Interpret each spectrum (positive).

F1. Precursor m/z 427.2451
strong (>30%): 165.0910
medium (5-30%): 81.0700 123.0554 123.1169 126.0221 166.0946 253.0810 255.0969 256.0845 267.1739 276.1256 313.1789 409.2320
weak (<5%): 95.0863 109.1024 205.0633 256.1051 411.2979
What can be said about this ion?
Ion formula probably C24H36NaO5+. Another ion of the same compound would help confirm this. (p = 0.55). Retention 216 s.
Peaks: 165.0910 C10H13O2+ | 123.1169 C9H15+ | 95.0863 C7H11+ | 81.0700 C6H9+

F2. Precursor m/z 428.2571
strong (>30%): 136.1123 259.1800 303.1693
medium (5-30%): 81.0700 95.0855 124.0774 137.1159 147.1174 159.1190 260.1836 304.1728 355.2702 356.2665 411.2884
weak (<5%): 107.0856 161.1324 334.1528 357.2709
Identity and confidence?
Small ions: 147.1174 C11H15+, 136.1123 C9H14N+, 95.0855 C7H11+, 81.0700 C6H9+. Retention 243 s.

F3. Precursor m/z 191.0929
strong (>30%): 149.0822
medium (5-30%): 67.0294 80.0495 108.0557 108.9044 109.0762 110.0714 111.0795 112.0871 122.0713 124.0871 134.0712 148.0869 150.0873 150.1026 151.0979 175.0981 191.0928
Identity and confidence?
Likely formula C9H10N4O ([M+H]+, ion C9H11N4O+). (p = 0.90). Retention 358 s.
Peaks: 191.0928 C9H11N4O+ (precursor) | 149.0822 C7H9N4+ (C2H2O lost) | 148.0869 C8H10N3+ (HNCO lost) | 134.0712 C7H8N3+ (C2H3NO lost) | 124.0871 C6H10N3+ (C3HNO lost) | 122.0713 C6H8N3+ (C3H3NO lost) | 110.0714 C5H8N3+ (C4H3NO lost) | 109.0762 C6H9N2+ (C3H2N2O lost) | 108.0557 C5H6N3+ (C4H5NO lost) | 80.0495 C5H6N+ | 67.0294 C3H3N2+

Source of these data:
Species: Mus musculus
Acquired on: Q-Exactive
Study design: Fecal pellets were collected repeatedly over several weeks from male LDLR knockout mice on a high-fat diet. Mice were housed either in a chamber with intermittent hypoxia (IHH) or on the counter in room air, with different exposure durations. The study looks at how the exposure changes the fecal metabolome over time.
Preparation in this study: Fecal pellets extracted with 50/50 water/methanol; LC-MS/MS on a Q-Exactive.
Sample: material: feces; treatment: room air control; medium: high-fat diet; setting: On counter; cage: 3; extract: 50/50 water/methanol; genotype: LDLR knockout; dose: 8 weeks; latitude and longitude as deposited: 32.84 N, 117.26 W; time: collection 2
Dataset: Mouse Fecal Metabolites
Tags: Mouse, Fecal, Feces
MassIVE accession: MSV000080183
